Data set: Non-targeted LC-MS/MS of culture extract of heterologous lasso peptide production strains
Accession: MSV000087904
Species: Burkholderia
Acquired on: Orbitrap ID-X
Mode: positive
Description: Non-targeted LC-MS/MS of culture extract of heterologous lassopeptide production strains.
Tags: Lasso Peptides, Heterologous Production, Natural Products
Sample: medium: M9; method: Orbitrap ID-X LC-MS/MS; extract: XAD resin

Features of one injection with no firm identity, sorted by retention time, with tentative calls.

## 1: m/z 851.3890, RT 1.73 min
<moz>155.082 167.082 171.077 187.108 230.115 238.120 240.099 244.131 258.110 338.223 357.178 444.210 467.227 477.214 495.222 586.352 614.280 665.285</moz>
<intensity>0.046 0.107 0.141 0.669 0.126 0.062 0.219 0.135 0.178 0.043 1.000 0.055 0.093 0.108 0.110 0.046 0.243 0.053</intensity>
Small ions: 171.077 C7H11N2O3+, 167.082 C8H11N2O2+. No confident formula. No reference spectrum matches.

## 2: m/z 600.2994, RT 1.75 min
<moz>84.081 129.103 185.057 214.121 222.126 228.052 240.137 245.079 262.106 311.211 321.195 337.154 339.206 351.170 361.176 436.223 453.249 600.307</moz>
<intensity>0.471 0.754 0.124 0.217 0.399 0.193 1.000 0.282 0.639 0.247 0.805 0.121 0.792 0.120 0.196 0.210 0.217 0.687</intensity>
No confident formula. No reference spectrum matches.

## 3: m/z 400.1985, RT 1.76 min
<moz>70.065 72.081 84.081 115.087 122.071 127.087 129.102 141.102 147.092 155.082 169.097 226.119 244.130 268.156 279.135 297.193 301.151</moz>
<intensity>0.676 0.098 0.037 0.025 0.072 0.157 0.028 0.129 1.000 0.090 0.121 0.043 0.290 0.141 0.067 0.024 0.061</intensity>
Losses from the precursor: C5H8O4 to 268.156. Small ions: 169.097 C8H13N2O2+, 155.082 C7H11N2O2+, 147.092 C9H11N2+, 141.102 C7H13N2O+, 127.087 C6H11N2O+, 122.071 C6H8N3+, 72.081 C4H10N+, 70.065 C4H8N+. Possible markers: 70.065 (proline immonium). Candidate ion formulas, none certain: C20H26N5O4+ (score 0.46, explains 92%). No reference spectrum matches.

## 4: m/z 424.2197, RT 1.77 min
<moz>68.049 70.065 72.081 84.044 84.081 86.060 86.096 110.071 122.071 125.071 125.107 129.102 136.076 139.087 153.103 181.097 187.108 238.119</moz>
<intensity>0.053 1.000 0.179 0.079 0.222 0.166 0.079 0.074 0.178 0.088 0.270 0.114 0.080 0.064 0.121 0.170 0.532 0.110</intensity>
Tentative composition C19H30N5O6+. (p = 0.56).
Peak formulas, by exact mass: 68.049 C4H6N+; 70.065 C4H8N+; 72.081 C4H10N+; 84.044 C4H6NO+; 84.081 C5H10N+; 86.060 C4H8NO+; 86.096 C5H12N+; 110.071 C5H8N3+; 122.071 C6H8N3+; 125.071 C6H9N2O+; 125.107 C7H13N2+; 129.102 C6H13N2O+; 136.076 C8H10NO+; 139.087 C7H11N2O+; 153.103 C8H13N2O+; 181.097 C9H13N2O2+; 187.108 C8H15N2O3+; 238.119 C11H16N3O3+ (loss of C8H14N2O3)

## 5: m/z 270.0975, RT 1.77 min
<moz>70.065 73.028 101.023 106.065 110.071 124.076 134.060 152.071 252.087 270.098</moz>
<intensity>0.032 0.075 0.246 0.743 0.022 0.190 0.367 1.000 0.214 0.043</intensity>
Tentatively Cc1ncc(COC(=O)CCC(=O)O)c(CO)c1O or a related isomer (C12H15NO6, [M+H]+). Likely class: Pyridines and derivatives. (p = 0.52).
Candidates for C12H15NO6 [M+H]+, with the chance of each: Cc1ncc(COC(=O)CCC(=O)O)c(CO)c1O 0.39; other 0.61
Peak formulas, by exact mass: 73.028 C3H5O2+ (loss of C9H11NO4); 101.023 C4H5O3+ (loss of C8H11NO3); 106.065 C7H8N+ (loss of C5H8O6); 124.076 C7H10NO+ (loss of C5H6O5); 134.060 C8H8NO+ (loss of C4H8O5); 152.071 C8H10NO2+ (loss of C4H6O4); 252.087 C12H14NO5+ (loss of H2O); 270.098 C12H16NO6+ (precursor)

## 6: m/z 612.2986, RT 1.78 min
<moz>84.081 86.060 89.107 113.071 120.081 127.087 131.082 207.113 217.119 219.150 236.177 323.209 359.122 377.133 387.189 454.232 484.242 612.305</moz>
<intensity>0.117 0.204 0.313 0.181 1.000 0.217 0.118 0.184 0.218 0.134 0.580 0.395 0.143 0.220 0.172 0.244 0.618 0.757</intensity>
Small ions: 131.082 C5H11N2O2+, 127.087 C6H11N2O+, 120.081 C8H10N+, 113.071 C5H9N2O+, 89.107 C4H13N2+, 86.060 C4H8NO+, 84.081 C5H10N+. Possible markers: 120.081 (phenylalanine immonium). No confident formula. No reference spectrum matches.

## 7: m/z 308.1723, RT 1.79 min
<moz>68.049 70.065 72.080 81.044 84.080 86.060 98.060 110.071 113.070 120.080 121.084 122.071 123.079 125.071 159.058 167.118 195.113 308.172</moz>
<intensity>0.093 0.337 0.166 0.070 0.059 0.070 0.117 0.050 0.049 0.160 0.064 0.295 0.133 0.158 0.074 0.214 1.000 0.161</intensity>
Ion C14H22N5O3+, likely [M+H]+ of C14H21N5O3; structure open. This scan alone may not settle the call. (p = 0.73).
Peak formulas, by exact mass: 68.049 C4H6N+; 70.065 C4H8N+; 72.080 C4H10N+; 81.044 C4H5N2+; 84.080 C5H10N+; 86.060 C4H8NO+; 98.060 C5H8NO+; 110.071 C5H8N3+ (loss of C9H14N2O3); 113.070 C5H9N2O+ (loss of C9H13N3O2); 120.080 C8H10N+ (loss of C6H12N4O3); 122.071 C6H8N3+ (loss of C8H14N2O3); 123.079 C6H9N3+•; 125.071 C6H9N2O+ (loss of C8H13N3O2); 167.118 C9H15N2O+ (loss of C5H7N3O2); 195.113 C10H15N2O2+ (loss of C4H7N3O); 308.172 C14H22N5O3+ (precursor)

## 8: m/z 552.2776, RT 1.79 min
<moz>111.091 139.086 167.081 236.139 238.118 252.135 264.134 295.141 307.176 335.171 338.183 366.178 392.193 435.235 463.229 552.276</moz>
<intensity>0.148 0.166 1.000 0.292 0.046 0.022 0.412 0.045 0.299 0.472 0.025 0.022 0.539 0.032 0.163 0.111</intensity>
Tentative composition C24H38N7O8+. Another ion of the same compound would help confirm this. (p = 0.52).
Peak formulas, by exact mass: 111.091 C6H11N2+; 139.086 C7H11N2O+; 167.081 C8H11N2O2+; 236.139 C12H18N3O2+; 238.118 C11H16N3O3+; 264.134 C13H18N3O3+; 295.141 C13H19N4O4+; 307.176 C15H23N4O3+; 335.171 C16H23N4O4+; 392.193 C18H26N5O5+ (loss of C6H12N2O3); 463.229 C21H31N6O6+ (loss of C3H7NO2); 552.276 C24H38N7O8+ (precursor)

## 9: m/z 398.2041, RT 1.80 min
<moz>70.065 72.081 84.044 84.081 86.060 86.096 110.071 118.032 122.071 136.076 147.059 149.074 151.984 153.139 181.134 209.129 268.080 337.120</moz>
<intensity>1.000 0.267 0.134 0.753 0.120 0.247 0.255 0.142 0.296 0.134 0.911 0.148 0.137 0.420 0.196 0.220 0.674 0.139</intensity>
Likely CC(NC(=O)C1CCCN1C(=O)CN)C(=O)NCC(=O)N1CCCC1C(=O)O or a close isomer (C17H27N5O6, [M+H]+). Likely class: Polypeptides. This scan alone may not settle the call. (p = 0.72).
Candidates for C17H27N5O6 [M+H]+, with the chance of each: CC(NC(=O)C1CCCN1C(=O)CN)C(=O)NCC(=O)N1CCCC1C(=O)O 0.72; other 0.28
Peak formulas, by exact mass: 70.065 C4H8N+; 72.081 C4H10N+; 84.044 C4H6NO+; 84.081 C5H10N+; 86.060 C4H8NO+; 86.096 C5H12N+; 110.071 C5H8N3+; 122.071 C6H8N3+; 136.076 C8H10NO+; 153.139 C9H17N2+; 181.134 C10H17N2O+; 209.129 C11H17N2O2+ (loss of C6H11N3O4); 268.080 C10H12N4O5+•

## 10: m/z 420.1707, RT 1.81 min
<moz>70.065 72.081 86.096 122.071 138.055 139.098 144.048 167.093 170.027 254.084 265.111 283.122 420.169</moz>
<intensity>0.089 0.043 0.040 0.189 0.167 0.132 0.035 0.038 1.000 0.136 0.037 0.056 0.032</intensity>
Tentative composition C19H26N5O4S+. (p = 0.67).
Candidates for C19H25N5O4S [M+H]+, with the chance of each: CC(=C(CCO)SCCNC(=O)c1ccco1)N(C=O)Cc1cnc(C)nc1N (in silico) 0.13; other 0.87
Peak formulas, by exact mass: 70.065 C4H8N+; 72.081 C4H10N+; 122.071 C6H8N3+; 138.055 C7H8NO2+; 139.098 C6H11N4+; 170.027 C7H8NO2S+; 254.084 C12H16NO3S+ (loss of C7H10N4O); 283.122 C12H19N4O2S+ (loss of C7H7NO2); 420.169 C19H26N5O4S+ (precursor)

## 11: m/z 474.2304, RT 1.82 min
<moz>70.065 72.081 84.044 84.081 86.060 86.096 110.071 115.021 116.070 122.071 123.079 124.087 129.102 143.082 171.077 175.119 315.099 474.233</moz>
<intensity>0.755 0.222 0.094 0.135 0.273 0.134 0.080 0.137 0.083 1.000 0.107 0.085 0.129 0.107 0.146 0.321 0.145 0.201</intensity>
Small ions: 171.077 C7H11N2O3+, 143.082 C6H11N2O2+, 129.102 C6H13N2O+, 124.087 C6H10N3+, 122.071 C6H8N3+, 116.070 C5H10NO2+, 110.071 C5H8N3+, 86.096 C5H12N+, 86.060 C4H8NO+, 84.081 C5H10N+, 84.044 C4H6NO+, 72.081 C4H10N+, 70.065 C4H8N+. Possible markers: 70.065 (proline immonium). No confident formula. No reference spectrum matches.

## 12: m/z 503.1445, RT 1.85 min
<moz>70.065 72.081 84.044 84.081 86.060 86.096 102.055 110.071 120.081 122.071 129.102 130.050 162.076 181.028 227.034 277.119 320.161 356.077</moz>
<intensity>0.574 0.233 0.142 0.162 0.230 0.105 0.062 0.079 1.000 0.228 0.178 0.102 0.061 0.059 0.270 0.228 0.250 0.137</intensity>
Small ions: 162.076 C6H12NO4+, 130.050 C5H8NO3+, 129.102 C6H13N2O+, 122.071 C6H8N3+, 120.081 C8H10N+, 110.071 C5H8N3+, 102.055 C4H8NO2+, 86.096 C5H12N+, 86.060 C4H8NO+, 84.081 C5H10N+, 84.044 C4H6NO+, 72.081 C4H10N+, 70.065 C4H8N+. Possible markers: 120.081 (phenylalanine immonium), 84.081 (lysine or pipecolate immonium), 70.065 (proline immonium). No confident formula. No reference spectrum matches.

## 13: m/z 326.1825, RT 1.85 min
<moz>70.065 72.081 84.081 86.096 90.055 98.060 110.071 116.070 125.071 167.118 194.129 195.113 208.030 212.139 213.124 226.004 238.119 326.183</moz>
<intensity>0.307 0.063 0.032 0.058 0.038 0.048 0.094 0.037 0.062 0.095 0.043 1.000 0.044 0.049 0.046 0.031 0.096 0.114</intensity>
Ion C14H24N5O4+, likely [M+H]+ of C14H23N5O4; structure open. Likely class: Carboxylic acids and derivatives. (p = 0.85).
Peak formulas, by exact mass: 70.065 C4H8N+; 72.081 C4H10N+; 86.096 C5H12N+; 98.060 C5H8NO+; 110.071 C5H8N3+; 125.071 C6H9N2O+; 167.118 C9H15N2O+ (loss of C5H9N3O3); 194.129 C10H16N3O+ (loss of C4H8N2O3); 195.113 C10H15N2O2+ (loss of C4H9N3O2); 212.139 C10H18N3O2+ (loss of C4H6N2O2); 213.124 C10H17N2O3+ (loss of C4H7N3O); 238.119 C11H16N3O3+ (loss of C3H8N2O); 326.183 C14H24N5O4+ (precursor)

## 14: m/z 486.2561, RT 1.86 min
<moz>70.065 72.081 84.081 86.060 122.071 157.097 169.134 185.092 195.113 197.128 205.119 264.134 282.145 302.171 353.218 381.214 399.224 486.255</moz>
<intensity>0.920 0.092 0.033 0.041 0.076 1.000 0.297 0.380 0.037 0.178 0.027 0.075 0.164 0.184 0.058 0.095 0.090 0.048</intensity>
Ion C21H36N5O8+, likely [M+H]+ of C21H35N5O8; structure open. This scan alone may not settle the call. (p = 0.82).
Peak formulas, by exact mass: 70.065 C4H8N+; 72.081 C4H10N+; 86.060 C4H8NO+; 122.071 C6H8N3+; 157.097 C7H13N2O2+; 169.134 C9H17N2O+; 185.092 C8H13N2O3+; 197.128 C10H17N2O2+; 264.134 C13H18N3O3+; 282.145 C13H20N3O4+; 302.171 C13H24N3O5+ (loss of C8H12N2O3); 353.218 C17H29N4O4+ (loss of C4H7NO4); 381.214 C18H29N4O5+ (loss of C3H7NO3); 399.224 C18H31N4O6+ (loss of C3H5NO2); 486.255 C21H36N5O8+ (precursor)

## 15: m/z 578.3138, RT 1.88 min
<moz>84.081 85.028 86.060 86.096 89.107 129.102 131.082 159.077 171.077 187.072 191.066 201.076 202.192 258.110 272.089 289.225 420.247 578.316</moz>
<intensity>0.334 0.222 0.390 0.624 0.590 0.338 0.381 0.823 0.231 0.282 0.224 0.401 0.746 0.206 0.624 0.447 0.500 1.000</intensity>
Tentative composition C23H44N7O10+. (p = 0.56).
Peak formulas, by exact mass: 84.081 C5H10N+; 85.028 C4H5O2+; 86.060 C4H8NO+; 86.096 C5H12N+; 89.107 C4H13N2+; 129.102 C6H13N2O+; 131.082 C5H11N2O2+; 159.077 C6H11N2O3+; 171.077 C7H11N2O3+; 202.192 C10H24N3O+; 258.110 C11H12N7O+; 272.089 C11H10N7O2+; 578.316 C23H44N7O10+ (precursor)
